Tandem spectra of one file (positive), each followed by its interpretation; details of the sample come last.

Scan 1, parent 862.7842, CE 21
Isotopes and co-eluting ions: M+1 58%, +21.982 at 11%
strong (>30%): 862.7858 [C54H104NO6+ precursor]
medium (5-30%): 200.2009 [C12H26NO+] 203.0850 [C16H11+]
weak (<5%): 106.8890 366.0029 571.2777 842.5978
Interpretation: Best ion formula, uncertain: C54H104NO6+. This scan alone may not settle the call. Elutes at 11.4 min.

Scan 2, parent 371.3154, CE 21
strong (>30%): 111.0441 [C6H7O2+] 129.0545 [C6H9O3+] 147.0653 [C6H11O4+] 355.0698 371.3159 [C22H43O4+ precursor]
medium (5-30%): 50.9068 57.0700 [C4H9+ (piece *CCCC)] 62.9478 71.0856 [C5H11+] 89.0597 223.0851 241.1800 [C14H25O3+ (piece *C(=O)CCCCC(=O)OCC(CC)CCCC)] 259.1904 [C14H27O4+ (piece *OC(=O)CCCCC(=O)OCC(CC)CCCC)] 365.8196
Interpretation: Likely Di(2-ethylhexyl) adipate, CCCCC(CC)COC(=O)CCCCC(=O)OCC(CC)CCCC (C22H42O4, [M+H]+). Likely class: Fatty Acyls. Elutes at 11.2 min.
Ranked candidates for C22H42O4 [M+H]+: Di(2-ethylhexyl) adipate, CCCCC(CC)COC(=O)CCCCC(=O)OCC(CC)CCCC: 86%; Dioctyl adipate, CCCCCCCCOC(=O)CCCCC(=O)OCCCCCCCC: 3%; something else: 11%

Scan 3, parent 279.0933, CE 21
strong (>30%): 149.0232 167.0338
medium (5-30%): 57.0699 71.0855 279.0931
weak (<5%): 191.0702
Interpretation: No formula scored well. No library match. The spectrum may be mixed. Elutes at 11.4 min.

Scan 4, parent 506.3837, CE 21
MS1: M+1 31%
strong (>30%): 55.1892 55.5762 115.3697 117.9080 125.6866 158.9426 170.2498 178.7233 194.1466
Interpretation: Best ion formula, uncertain: C30H52NO5+. This scan alone may not settle the call. Much of the strong signal is not assigned to this ion. Elutes at 11.4 min.

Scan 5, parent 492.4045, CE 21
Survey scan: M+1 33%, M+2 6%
strong (>30%): 102.1277 [C6H16N+]
medium (5-30%): 85.1012 [C6H13+] 492.4044 [C30H54NO4+ precursor]
weak (<5%): 59.7733 69.5453 78.3857 80.8525 95.2926 185.4212
Interpretation: Tentatively CCCCCCNC(=O)CCC(C)C1CCC2C3C(O)CC4CC(O)CCC4(C)C3CC(O)C12C (C30H53NO4, [M+H]+). Elutes at 11.5 min.
Ranked candidates for C30H53NO4 [M+H]+: CCCCCCNC(=O)CCC(C)C1CCC2C3C(O)CC4CC(O)CCC4(C)C3CC(O)C12C: 51%; CCCCCCNC(=O)CCC(C)C1CCC2C3C(O)C(O)C4CC(O)CCC4(C)C3CCC12C (in silico): 4%; something else: 45%

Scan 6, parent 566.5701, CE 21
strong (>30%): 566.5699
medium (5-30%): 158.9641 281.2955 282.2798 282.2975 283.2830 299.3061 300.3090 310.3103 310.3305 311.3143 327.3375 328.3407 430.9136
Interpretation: Composition C36H73N2O2+; not identified further. What was isolated is the M+1 isotope of that ion. The spectrum may be mixed. Elutes at 11.2 min.

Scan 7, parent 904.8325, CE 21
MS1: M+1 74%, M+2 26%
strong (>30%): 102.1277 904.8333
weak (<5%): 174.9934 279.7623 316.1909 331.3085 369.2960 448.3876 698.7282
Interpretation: Best ion formula, uncertain: C57H110NO6+. Elutes at 11.4 min.

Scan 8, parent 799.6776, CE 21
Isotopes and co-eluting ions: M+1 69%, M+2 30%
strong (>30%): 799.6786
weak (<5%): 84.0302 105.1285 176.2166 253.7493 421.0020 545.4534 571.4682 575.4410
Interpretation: Best ion formula, uncertain: C49H92NaO6+. This ion alone may not settle the call. Elutes at 11.4 min.

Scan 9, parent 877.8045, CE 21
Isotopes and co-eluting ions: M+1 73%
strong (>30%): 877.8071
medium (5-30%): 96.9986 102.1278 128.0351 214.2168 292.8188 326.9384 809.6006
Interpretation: Best ion formula, uncertain: C55H106NO6+. What was isolated is the M+1 isotope of that ion. Elutes at 11.5 min.

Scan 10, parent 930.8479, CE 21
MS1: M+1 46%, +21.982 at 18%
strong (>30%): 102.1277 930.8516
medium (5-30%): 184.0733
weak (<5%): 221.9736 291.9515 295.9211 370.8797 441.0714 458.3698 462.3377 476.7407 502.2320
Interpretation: Best ion formula, uncertain: C59H112NO6+. Elutes at 11.5 min.

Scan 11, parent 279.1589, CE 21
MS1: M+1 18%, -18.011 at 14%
strong (>30%): 149.0232 [C8H5O3+ loss of C8H18O] 167.0338 [C8H7O4+ loss of C8H16]
medium (5-30%): 57.0699 [C4H9+] 71.0855 [C5H11+] 279.1585 [C16H23O4+ precursor]
weak (<5%): 113.1325 209.0809
Interpretation: Tentatively MEHP, CCCCC(CC)COC(=O)c1ccccc1C(=O)O (C16H22O4, [M+H]+). Likely class: Benzene and substituted derivatives. Elutes at 11.3 min.
Ranked candidates for C16H22O4 [M+H]+: MEHP, CCCCC(CC)COC(=O)c1ccccc1C(=O)O: 67%; Octyl hydrogen phthalate, CCCCCCCCOC(=O)c1ccccc1C(=O)O: 4%; something else: 29%

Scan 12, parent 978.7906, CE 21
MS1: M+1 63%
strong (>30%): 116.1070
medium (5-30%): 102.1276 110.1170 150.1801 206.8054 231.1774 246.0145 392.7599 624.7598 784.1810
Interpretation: No formula scored well. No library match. Elutes at 11.3 min.

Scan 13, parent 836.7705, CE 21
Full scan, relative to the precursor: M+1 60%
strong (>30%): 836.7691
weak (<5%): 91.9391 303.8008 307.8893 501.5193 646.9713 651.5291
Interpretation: Best ion formula, uncertain: C52H102NO6+. This scan alone may not settle the call. Elutes at 11.3 min.

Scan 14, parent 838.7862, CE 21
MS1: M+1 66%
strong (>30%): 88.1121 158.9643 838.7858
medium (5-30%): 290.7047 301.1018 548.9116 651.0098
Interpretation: Best ion formula, uncertain: C52H104NO6+. Elutes at 11.3 min.

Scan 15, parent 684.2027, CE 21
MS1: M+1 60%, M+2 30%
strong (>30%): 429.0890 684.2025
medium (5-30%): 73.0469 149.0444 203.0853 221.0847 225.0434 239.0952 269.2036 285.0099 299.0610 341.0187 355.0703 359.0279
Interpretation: Reads as siloxane background ion. Elutes at 11.5 min.

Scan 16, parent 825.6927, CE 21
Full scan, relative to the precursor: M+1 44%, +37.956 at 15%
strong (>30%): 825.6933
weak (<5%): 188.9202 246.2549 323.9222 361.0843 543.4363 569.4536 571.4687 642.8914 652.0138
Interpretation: Best ion formula, uncertain: C51H94NaO6+. This scan alone may not settle the call. Elutes at 11.5 min.

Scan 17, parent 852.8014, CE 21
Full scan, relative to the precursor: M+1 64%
strong (>30%): 102.1276 852.8015 [C53H106NO6+ precursor]
medium (5-30%): 108.8790 131.1429 [C8H19O+] 260.8926 329.2991
weak (<5%): 293.6911 306.8659
Interpretation: Best ion formula, uncertain: C53H106NO6+. Elutes at 11.3 min.

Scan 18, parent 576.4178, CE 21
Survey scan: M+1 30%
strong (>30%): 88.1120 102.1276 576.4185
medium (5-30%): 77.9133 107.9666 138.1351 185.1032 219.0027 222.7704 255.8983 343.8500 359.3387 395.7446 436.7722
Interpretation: No formula scored well. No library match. Elutes at 11.4 min.

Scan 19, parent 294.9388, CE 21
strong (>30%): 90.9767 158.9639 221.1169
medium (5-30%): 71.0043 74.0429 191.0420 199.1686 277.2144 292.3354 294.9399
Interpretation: Likely salt cluster ion: C4O4F6Na3+. Elutes at 11.4 min.

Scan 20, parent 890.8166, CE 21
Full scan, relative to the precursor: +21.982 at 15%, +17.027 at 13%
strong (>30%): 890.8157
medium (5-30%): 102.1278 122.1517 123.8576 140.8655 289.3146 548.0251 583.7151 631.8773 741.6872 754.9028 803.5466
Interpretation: Best ion formula, uncertain: C56H108NO6+. This scan alone may not settle the call. Elutes at 11.4 min.

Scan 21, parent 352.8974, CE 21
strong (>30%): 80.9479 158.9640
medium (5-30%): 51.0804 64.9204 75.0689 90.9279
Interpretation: Reads as inorganic or metal-containing ion. Elutes at 11.5 min.

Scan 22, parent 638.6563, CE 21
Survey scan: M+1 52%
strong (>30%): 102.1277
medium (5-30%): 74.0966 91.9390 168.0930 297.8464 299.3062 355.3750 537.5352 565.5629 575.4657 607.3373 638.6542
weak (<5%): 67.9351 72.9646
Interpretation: Ranked ion formulas (unconfirmed): C40H84N3O2+ (score 0.34, explains 53%). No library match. Elutes at 11.4 min.

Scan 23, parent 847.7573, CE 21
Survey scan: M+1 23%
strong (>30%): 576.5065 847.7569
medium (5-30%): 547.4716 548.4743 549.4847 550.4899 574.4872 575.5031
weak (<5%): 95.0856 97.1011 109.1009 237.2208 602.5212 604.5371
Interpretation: Composition C53H100NO6+; not identified further. What was isolated is the M+1 isotope of that ion. Elutes at 11.5 min.

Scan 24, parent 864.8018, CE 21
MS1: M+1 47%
strong (>30%): 864.8016 [C54H106NO6+ precursor]
medium (5-30%): 104.1097 170.1537 [C10H20NO+] 184.1694 [C11H22NO+] 197.0810 [C10H13O4+] 202.1806 [C11H24NO2+] 280.9052 309.9523 372.9620 393.8791 563.3606
Interpretation: Best ion formula, uncertain: C54H106NO6+. This scan alone may not settle the call. Elutes at 11.3 min.

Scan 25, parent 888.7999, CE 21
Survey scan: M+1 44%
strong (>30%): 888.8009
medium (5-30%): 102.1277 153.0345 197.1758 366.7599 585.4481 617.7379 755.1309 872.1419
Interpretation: Best ion formula, uncertain: C56H106NO6+. This scan alone may not settle the call. Elutes at 11.5 min.

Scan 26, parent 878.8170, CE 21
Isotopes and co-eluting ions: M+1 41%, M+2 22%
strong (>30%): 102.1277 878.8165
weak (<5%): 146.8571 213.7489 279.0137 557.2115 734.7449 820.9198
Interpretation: Best ion formula, uncertain: C55H108NO6+. Elutes at 11.3 min.

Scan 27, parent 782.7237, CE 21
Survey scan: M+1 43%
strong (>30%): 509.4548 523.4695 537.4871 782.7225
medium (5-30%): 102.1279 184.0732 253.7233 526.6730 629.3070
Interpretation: Composition C48H96NO6+; not identified further. Elutes at 11.5 min.

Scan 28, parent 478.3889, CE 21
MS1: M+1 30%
strong (>30%): 88.1121 [C5H14N+]
medium (5-30%): 71.0856 [C5H11+] 478.3889 [C29H52NO4+ precursor]
weak (<5%): 139.9817 288.7733 330.9737 358.1246 361.2539 385.7342 402.1639
Interpretation: Best ion formula, uncertain: C29H52NO4+. Likely class: Steroids and steroid derivatives. Elutes at 11.3 min.

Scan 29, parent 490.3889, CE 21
strong (>30%): 100.1122 [C6H14N+] 158.9644
medium (5-30%): 59.9551 328.2184 404.3526 [C26H46NO2+ loss of C4H6O2]
Interpretation: Best ion formula, uncertain: C30H52NO4+. Elutes at 11.4 min.

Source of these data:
Species: Homo sapiens; human cytomegalovirus
MS platform: Thermo Orbitrap Exploris 240
Time: 72 hours post infection
Material: cultured primary fibroblast cells
Treatment: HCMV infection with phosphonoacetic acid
Dose: 100 ug/mL
Strain: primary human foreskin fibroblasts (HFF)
Method: positive mode, reversed phase C18
Dataset: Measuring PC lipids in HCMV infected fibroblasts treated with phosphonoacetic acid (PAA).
